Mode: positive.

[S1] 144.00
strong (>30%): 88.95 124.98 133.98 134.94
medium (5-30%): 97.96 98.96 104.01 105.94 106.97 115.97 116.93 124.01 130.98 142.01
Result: Reads as inorganic or metal-containing ion. (p = 0.65). RT 1.0 min.

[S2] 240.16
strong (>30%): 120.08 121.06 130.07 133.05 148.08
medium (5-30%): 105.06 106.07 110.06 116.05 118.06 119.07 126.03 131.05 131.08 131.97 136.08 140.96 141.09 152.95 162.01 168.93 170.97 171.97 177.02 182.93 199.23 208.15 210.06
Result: Best ion formula, uncertain: C13H22NO3+. RT 1.1 min.

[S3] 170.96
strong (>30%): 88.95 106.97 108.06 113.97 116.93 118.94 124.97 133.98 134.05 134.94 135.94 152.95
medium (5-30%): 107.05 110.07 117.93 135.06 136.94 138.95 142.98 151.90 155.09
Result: Reads as inorganic or metal-containing ion. (p = 0.65). RT 1.1 min.

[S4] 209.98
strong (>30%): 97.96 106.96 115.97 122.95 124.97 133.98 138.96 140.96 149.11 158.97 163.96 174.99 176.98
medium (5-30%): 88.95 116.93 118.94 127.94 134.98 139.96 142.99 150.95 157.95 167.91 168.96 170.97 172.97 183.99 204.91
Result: Reads as inorganic or metal-containing ion. (p = 0.65). RT 1.2 min.

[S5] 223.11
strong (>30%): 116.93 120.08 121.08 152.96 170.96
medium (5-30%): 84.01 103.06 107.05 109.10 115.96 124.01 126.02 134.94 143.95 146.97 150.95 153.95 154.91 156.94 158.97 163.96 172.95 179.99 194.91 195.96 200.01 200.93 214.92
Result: Best ion formula, uncertain: C11H15N2O3+. Another ion of the same compound would help confirm this. RT 1.2 min.

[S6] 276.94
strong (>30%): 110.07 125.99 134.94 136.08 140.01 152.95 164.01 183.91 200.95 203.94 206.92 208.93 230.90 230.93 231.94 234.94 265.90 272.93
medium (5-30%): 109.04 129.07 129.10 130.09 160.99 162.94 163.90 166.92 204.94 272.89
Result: Reads as inorganic or metal-containing ion. (p = 0.65). RT 1.2 min.

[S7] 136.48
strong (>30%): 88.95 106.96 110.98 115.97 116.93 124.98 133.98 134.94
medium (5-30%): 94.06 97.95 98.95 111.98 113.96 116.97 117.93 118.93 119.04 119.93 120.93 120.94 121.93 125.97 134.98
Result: Reads as inorganic or metal-containing ion. (p = 0.80). RT 1.3 min.

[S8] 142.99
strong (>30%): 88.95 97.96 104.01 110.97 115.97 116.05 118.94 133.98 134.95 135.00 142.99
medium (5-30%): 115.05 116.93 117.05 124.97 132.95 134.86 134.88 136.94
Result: Reads as inorganic or metal-containing ion. (p = 0.65). RT 1.4 min.

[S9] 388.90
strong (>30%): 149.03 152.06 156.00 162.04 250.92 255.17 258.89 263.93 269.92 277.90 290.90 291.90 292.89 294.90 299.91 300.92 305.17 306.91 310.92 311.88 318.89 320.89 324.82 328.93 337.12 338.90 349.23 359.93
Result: Reads as inorganic or metal-containing ion. (p = 0.65). RT 1.4 min.

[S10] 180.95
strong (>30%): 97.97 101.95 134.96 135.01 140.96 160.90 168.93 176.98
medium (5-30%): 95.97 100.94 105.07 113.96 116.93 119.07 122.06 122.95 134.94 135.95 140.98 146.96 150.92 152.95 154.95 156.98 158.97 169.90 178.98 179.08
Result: Reads as inorganic or metal-containing ion. (p = 0.65). RT 1.4 min.

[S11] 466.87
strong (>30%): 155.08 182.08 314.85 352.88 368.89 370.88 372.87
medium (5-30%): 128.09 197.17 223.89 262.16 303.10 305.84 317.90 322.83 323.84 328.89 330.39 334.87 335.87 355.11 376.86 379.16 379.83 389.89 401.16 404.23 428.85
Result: Reads as inorganic or metal-containing ion. (p = 0.65). RT 1.5 min.

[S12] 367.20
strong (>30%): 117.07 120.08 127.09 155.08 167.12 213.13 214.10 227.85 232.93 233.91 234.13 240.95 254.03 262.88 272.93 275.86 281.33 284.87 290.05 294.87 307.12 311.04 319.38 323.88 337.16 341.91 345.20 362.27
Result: Best ion formula, uncertain: C17H27N4O5+. The call may need more than this one scan. RT 1.5 min.

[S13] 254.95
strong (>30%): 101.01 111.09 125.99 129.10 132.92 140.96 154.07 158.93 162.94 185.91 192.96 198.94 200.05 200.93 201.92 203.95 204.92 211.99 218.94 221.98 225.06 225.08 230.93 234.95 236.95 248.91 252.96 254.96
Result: Reads as inorganic or metal-containing ion. (p = 0.65). RT 1.5 min.

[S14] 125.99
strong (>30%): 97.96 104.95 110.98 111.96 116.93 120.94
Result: Reads as inorganic or metal-containing ion. (p = 0.65). RT 1.6 min.

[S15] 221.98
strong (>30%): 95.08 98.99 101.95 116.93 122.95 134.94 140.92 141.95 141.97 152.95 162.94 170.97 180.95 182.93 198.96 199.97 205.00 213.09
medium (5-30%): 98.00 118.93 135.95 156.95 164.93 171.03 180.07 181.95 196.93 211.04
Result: Reads as inorganic or metal-containing ion. (p = 0.65). RT 1.7 min.

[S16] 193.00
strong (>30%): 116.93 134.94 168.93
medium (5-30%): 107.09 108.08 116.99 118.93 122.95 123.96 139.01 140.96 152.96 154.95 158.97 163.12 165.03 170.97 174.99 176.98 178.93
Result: Reads as inorganic or metal-containing ion. (p = 0.65). RT 1.7 min.

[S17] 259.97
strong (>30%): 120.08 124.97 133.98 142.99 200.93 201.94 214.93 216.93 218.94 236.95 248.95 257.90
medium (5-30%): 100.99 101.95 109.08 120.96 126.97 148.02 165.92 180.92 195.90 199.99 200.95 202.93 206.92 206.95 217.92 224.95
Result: Reads as inorganic or metal-containing ion. (p = 0.65). RT 1.9 min.

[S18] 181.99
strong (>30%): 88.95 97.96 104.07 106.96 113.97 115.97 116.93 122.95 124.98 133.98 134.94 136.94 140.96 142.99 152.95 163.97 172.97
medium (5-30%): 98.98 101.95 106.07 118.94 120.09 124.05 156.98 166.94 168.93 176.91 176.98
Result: Reads as inorganic or metal-containing ion. (p = 0.65). RT 1.9 min.

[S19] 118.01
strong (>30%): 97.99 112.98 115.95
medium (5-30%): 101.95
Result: Reads as inorganic or metal-containing ion. (p = 0.65). RT 2.0 min.

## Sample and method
Organism: Homo sapiens
Instrument: maXis
Sample metadata: material: sputum; method: maXis qTOF, positive mode; extract: ethyl acetate then methanol; clinical group: cystic fibrosis
Title: 4y longitudinal
Keywords: cystic fibrosis, sputum
